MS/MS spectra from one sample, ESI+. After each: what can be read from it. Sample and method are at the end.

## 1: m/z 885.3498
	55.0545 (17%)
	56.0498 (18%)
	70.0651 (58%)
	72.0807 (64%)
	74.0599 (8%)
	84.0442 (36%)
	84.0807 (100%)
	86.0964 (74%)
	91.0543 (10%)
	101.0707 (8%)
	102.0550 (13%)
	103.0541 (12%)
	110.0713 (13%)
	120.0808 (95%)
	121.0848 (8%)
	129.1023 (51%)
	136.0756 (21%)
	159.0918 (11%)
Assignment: Small ions: 120.0808 C8H10N+, 86.0964 C5H12N+, 84.0807 C5H10N+, 72.0807 C4H10N+, 70.0651 C4H8N+. Possible markers: 120.0808 (phenylalanine immonium), 86.0964 (leucine or isoleucine immonium), 84.0807 (lysine or pipecolate immonium). Observed at 4.8 min.

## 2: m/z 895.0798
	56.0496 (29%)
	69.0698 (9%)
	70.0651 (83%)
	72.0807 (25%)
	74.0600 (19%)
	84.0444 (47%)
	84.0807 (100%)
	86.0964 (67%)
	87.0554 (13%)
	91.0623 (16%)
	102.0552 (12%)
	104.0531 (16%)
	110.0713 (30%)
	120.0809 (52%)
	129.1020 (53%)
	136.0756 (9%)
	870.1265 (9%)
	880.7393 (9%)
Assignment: Small ions: 129.1020 C6H13N2O+, 120.0809 C8H10N+, 86.0964 C5H12N+, 84.0807 C5H10N+, 70.0651 C4H8N+. Possible markers: 120.0809 (phenylalanine immonium), 86.0964 (leucine or isoleucine immonium), 84.0807 (lysine or pipecolate immonium). Observed at 4.8 min.

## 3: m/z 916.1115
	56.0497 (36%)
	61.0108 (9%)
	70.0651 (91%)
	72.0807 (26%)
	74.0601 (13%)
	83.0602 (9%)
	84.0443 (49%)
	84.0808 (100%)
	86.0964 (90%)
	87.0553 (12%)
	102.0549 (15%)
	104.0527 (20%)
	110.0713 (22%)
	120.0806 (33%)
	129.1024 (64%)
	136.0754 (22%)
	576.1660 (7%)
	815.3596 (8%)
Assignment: Small ions: 129.1024 C6H13N2O+, 86.0964 C5H12N+, 84.0808 C5H10N+, 84.0443 C4H6NO+, 70.0651 C4H8N+. Possible markers: 86.0964 (leucine or isoleucine immonium), 84.0808 (lysine or pipecolate immonium), 84.0443 (glutamate or glutamine fragment). Observed at 4.8 min.

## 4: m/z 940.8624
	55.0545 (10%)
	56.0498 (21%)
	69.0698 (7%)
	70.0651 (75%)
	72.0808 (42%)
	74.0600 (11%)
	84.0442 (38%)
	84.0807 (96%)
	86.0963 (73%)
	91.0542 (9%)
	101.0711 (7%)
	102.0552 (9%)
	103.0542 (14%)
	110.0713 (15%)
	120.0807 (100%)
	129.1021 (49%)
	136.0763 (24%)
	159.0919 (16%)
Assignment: Small ions: 129.1021 C6H13N2O+, 120.0807 C8H10N+, 86.0963 C5H12N+, 84.0807 C5H10N+, 70.0651 C4H8N+. Possible markers: 120.0807 (phenylalanine immonium), 86.0963 (leucine or isoleucine immonium), 84.0807 (lysine or pipecolate immonium). Observed at 4.8 min.

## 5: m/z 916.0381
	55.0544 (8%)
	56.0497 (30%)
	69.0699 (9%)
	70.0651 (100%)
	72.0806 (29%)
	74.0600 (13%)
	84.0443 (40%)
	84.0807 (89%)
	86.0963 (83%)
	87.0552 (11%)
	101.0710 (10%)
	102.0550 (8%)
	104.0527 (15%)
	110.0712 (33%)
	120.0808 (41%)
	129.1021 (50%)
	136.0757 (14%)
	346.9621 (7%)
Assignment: Small ions: 129.1021 C6H13N2O+, 120.0808 C8H10N+, 86.0963 C5H12N+, 84.0807 C5H10N+, 70.0651 C4H8N+. Possible markers: 120.0808 (phenylalanine immonium), 86.0963 (leucine or isoleucine immonium), 84.0807 (lysine or pipecolate immonium). Observed at 4.8 min.

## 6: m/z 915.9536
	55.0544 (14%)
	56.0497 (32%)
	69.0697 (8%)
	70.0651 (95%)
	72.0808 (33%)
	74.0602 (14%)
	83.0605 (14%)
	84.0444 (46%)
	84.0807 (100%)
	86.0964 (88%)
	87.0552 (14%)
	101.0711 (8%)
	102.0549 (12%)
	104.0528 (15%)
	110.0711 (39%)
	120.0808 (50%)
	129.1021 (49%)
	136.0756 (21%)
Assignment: Small ions: 129.1021 C6H13N2O+, 120.0808 C8H10N+, 86.0964 C5H12N+, 84.0807 C5H10N+, 70.0651 C4H8N+. Possible markers: 120.0808 (phenylalanine immonium), 86.0964 (leucine or isoleucine immonium), 84.0807 (lysine or pipecolate immonium). Observed at 4.8 min.

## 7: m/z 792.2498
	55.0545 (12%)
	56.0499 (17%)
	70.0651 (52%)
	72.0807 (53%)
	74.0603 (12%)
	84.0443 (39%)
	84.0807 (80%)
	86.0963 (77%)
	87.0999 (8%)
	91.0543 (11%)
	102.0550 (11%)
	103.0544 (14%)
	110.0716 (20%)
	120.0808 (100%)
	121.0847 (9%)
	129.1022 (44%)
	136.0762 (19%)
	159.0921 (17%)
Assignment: Small ions: 120.0808 C8H10N+, 86.0963 C5H12N+, 84.0807 C5H10N+, 72.0807 C4H10N+, 70.0651 C4H8N+. Possible markers: 120.0808 (phenylalanine immonium), 86.0963 (leucine or isoleucine immonium), 84.0807 (lysine or pipecolate immonium). Observed at 4.8 min.

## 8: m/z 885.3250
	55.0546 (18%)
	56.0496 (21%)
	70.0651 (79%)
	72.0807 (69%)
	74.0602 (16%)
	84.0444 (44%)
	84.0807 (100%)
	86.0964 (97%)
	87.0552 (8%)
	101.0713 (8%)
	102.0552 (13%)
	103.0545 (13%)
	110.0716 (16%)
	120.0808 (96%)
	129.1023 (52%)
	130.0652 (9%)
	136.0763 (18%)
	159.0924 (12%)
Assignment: Small ions: 120.0808 C8H10N+, 86.0964 C5H12N+, 84.0807 C5H10N+, 72.0807 C4H10N+, 70.0651 C4H8N+. Possible markers: 120.0808 (phenylalanine immonium), 86.0964 (leucine or isoleucine immonium), 84.0807 (lysine or pipecolate immonium). Observed at 4.8 min.

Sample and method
Organism or sample type: Mus musculus
Instrument: Q Exactive
Extract: 70% methanol
Material: ileum
Title: BAAT knockout mouse metabolome
Keywords: Mouse, bile acid, BAAT
